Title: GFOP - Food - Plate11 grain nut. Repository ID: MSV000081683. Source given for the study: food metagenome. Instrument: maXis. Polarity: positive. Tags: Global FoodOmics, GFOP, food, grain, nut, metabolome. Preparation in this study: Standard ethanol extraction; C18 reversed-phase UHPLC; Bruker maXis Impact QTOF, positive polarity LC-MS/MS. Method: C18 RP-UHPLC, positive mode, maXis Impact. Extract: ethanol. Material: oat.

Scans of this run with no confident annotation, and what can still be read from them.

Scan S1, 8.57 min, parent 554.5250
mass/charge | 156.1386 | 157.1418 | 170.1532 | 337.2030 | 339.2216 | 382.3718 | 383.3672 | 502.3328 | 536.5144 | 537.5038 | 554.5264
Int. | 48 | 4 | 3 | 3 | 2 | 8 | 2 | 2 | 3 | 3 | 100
Low-mass fragments fit 156.1386 C9H18NO+. Formula candidates: C33H68N3O3+ (38% of fragment height).

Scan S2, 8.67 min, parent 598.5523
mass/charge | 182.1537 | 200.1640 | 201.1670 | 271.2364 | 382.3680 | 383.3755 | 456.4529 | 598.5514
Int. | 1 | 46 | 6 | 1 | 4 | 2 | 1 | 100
Tentative composition C35H72N3O4+. (p = 0.50).
Fragment ions: 200.1640 C11H22NO2+; 382.3680 C24H48NO2+; 598.5514 precursor

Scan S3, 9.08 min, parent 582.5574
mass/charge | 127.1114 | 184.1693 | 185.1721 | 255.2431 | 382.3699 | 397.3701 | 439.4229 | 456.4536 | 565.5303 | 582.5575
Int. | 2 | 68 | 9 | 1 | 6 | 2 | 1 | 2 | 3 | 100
Formula candidates: C35H72N3O3+ (64% of fragment height). If right, neutral C35H71N3O3, [M+H]+. Assuming C35H72N3O3+: fragment formulas: 565.5303 C35H69N2O3+, 382.3699 C24H48NO2+, 184.1693 C11H22NO+.

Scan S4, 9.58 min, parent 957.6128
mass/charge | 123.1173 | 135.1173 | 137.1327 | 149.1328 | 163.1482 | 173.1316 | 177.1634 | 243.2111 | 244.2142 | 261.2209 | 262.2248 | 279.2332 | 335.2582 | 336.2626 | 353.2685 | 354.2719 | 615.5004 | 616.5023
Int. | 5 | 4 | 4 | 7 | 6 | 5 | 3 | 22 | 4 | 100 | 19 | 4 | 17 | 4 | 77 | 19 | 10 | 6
Low-mass fragments fit 163.1482 C12H19+, 149.1328 C11H17+, 123.1173 C9H15+.

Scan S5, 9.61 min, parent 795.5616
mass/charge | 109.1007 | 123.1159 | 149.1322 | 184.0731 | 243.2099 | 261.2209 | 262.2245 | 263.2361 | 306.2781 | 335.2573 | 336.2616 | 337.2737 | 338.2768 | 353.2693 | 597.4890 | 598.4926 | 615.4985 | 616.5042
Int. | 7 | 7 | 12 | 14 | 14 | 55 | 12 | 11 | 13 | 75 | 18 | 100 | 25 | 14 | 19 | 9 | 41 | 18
Neutral losses: C6H12O6 to 615.4985. Low-mass fragments fit 149.1322 C11H17+.

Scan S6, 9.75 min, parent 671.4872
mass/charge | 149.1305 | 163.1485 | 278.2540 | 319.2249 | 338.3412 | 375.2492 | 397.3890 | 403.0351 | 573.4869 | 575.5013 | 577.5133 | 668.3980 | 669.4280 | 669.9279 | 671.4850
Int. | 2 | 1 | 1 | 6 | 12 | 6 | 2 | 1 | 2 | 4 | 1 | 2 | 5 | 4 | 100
Tentative composition C39H68NaO7+. Another ion of the same compound would help confirm this.

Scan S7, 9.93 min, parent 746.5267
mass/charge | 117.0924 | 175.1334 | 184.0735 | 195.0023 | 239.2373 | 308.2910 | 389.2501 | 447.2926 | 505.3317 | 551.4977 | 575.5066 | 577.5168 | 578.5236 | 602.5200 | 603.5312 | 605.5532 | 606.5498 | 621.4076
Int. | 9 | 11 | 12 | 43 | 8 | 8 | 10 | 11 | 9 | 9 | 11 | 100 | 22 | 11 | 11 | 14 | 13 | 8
Tentative composition C36H76NO14+. This spectrum alone may not be enough to confirm it.

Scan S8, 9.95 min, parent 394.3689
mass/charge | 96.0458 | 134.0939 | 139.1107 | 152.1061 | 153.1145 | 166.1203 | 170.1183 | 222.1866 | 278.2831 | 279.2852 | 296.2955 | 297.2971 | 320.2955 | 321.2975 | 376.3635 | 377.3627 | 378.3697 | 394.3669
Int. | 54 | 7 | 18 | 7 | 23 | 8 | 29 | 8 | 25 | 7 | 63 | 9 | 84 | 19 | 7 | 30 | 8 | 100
Tentative composition C25H48NO2+. (p = 0.66).
Fragment ions: 170.1183 C9H16NO2+; 222.1866 C14H24NO+; 296.2955 C19H38NO+ (C6H10O lost); 320.2955 C21H38NO+ (C4H10O lost); 394.3669 precursor
